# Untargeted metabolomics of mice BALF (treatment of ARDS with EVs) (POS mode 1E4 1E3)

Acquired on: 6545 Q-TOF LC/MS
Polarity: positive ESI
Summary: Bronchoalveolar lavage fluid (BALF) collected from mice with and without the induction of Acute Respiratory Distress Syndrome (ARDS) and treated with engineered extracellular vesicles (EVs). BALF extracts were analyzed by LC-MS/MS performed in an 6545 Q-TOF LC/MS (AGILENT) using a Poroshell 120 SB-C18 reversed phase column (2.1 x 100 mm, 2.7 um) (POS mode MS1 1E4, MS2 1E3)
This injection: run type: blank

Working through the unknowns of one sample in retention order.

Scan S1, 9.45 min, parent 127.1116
57.0702[396] C4H9+, 67.0538[1000] C5H7+, 69.0704[826] C5H9+, 75.0018[192], 76.9971[252], 79.0142[495], 81.0690[190] C6H9+, 92.9920[306], 95.0077[355], 109.1012[822] C8H13+
C8H15O+; most likely C8H14O as [M+H]+. No structure assigned. Class: Organooxygen compounds. Confidence 0.79.
Candidates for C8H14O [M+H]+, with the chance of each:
sulcatone, CC(=O)CCC=C(C)C: 0.19
5-Octen-2-one, CCC=CCCC(C)=O: 0.07
3,3-dimethylcyclohexan-1-one, CC1(C)CCCC(=O)C1: 0.04
5-Methyl-5-hepten-2-one, CC=C(C)CCC(C)=O: 0.03
other: 0.67

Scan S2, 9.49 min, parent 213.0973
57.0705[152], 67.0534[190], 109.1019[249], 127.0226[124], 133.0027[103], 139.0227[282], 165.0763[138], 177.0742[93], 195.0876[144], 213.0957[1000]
Losses from the precursor: H2O to 195.0876, 2 H2O to 177.0742. No confident formula. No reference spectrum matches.

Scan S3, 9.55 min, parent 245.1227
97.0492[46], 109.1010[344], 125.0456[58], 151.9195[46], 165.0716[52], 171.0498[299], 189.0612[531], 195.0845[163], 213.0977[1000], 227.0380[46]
Losses from the precursor: CH4O to 213.0977, C4H8 to 189.0612. No confident formula. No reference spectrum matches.
